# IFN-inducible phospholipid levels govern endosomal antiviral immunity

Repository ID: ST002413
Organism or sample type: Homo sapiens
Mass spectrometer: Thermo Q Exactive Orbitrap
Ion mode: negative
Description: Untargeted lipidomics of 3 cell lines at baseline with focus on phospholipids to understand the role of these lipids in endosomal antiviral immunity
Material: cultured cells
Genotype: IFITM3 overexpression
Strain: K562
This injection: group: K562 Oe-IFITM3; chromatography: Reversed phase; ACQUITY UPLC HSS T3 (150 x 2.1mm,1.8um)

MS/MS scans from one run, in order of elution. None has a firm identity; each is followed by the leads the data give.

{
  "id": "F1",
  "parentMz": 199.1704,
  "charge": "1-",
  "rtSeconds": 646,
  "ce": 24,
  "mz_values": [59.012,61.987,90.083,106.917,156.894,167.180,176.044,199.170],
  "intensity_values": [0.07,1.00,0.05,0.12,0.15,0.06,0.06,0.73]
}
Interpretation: Reads as inorganic or metal-containing ion. (p = 0.80) The spectrum may be mixed.

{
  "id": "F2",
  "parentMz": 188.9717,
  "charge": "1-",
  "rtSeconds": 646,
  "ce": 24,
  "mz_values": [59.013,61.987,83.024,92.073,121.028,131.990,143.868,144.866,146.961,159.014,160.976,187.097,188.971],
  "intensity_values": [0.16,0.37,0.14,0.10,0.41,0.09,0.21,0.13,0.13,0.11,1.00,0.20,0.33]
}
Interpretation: Neutral losses: CO to 160.976, C2H2O to 146.961.

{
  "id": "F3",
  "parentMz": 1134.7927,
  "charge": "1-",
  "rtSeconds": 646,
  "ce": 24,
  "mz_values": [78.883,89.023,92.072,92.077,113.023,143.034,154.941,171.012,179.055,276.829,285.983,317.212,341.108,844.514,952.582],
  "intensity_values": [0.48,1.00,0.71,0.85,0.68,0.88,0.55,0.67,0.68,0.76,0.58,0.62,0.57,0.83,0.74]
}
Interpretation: The ion is C60H112NO18-. Likely class: Sphingolipids. Another ion of the same compound would help confirm this. (p = 0.94).
Fragment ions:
- m/z 952.582 C47H86NO18-
- m/z 341.108 C12H21O11-
- m/z 317.212 C20H29O3-
- m/z 143.034 C6H7O4-
- m/z 113.023 C5H5O3-
- m/z 92.072 C3H10NO2-

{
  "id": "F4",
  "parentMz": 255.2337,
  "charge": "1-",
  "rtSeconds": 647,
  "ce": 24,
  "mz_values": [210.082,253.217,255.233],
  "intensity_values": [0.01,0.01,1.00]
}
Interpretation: The ion is C16H31O2-. Possibly formed in the source.

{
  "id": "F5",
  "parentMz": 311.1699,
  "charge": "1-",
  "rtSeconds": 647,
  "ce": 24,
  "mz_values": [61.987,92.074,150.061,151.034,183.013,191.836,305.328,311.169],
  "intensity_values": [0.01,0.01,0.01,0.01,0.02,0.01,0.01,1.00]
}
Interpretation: The ion is C17H27O3S-. A better scan would help confirm this.

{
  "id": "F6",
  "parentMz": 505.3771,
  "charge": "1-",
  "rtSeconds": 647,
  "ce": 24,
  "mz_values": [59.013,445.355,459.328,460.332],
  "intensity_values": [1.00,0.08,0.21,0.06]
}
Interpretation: Ranked ion formulas (unconfirmed): C28H49N4O4-, score 0.17.

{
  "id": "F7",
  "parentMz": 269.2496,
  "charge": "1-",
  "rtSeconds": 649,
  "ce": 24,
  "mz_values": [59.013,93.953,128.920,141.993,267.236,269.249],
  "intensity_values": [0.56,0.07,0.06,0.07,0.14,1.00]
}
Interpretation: Best ion formula, uncertain: C17H33O2-. (p = 0.72) The spectrum may be mixed.
Fragment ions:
- m/z 269.249 C17H33O2- (precursor)
- m/z 59.013 C2H3O2-

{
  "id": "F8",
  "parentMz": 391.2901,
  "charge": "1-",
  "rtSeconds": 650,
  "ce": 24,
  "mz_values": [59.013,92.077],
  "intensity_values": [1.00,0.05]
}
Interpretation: Ranked ion formulas (unconfirmed): C21H43O4S-, score 0.32.

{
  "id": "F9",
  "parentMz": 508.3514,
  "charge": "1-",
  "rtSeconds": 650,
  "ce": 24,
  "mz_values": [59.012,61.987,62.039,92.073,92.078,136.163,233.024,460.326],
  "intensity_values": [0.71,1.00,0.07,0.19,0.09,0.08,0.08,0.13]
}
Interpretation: Ranked ion formulas (unconfirmed): C25H50NO9-, score 0.35.

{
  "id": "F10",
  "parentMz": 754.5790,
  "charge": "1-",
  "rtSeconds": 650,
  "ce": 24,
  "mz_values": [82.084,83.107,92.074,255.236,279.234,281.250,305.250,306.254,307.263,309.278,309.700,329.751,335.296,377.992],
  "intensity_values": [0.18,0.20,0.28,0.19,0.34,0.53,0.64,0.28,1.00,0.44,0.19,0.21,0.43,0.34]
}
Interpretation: Likely formula C43H82NO7P ([M-H]-, ion C43H81NO7P-). Likely class: Glycerophospholipids. (p = 0.79).
Fragment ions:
- m/z 335.296 C22H39O2-
- m/z 309.278 C20H37O2-
- m/z 307.263 C20H35O2-
- m/z 305.250 C20H33O2-
- m/z 281.250 C18H33O2-
- m/z 279.234 C18H31O2-
- m/z 255.236 C16H31O2-

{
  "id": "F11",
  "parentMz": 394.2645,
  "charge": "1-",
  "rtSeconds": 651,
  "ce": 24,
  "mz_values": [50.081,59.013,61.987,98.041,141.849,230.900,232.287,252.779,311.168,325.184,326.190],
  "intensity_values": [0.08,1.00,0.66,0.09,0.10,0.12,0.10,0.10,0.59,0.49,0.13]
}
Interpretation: Ranked ion formulas (unconfirmed): C19H40NO5S-, score 0.09.

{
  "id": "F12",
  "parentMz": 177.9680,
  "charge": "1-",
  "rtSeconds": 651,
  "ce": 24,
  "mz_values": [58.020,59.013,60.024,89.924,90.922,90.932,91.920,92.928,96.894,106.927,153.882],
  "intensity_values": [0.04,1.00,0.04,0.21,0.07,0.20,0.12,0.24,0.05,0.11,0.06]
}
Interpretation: Reads as inorganic or metal-containing ion. (p = 0.80)

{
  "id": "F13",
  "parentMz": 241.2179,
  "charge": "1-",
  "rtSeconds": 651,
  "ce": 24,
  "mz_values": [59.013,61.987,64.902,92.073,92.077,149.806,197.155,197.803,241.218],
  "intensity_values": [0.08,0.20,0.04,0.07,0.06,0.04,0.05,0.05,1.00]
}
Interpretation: Best ion formula, uncertain: C15H29O2-. A better scan would help confirm this.

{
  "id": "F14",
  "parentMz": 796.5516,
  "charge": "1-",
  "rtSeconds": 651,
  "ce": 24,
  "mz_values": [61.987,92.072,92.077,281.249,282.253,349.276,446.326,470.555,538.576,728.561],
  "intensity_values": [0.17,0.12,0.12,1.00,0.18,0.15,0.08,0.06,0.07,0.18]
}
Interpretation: Best ion formula, uncertain: C42H80NNaO9P-. Another ion of the same compound would help confirm this. (p = 0.78).
Fragment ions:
- m/z 92.072 C3H10NO2-

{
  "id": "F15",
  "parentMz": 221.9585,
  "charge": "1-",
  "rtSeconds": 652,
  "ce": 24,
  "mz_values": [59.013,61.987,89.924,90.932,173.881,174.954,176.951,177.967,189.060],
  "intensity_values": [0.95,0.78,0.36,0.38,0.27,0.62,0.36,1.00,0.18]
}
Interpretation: Reads as inorganic or metal-containing ion. (p = 0.80)
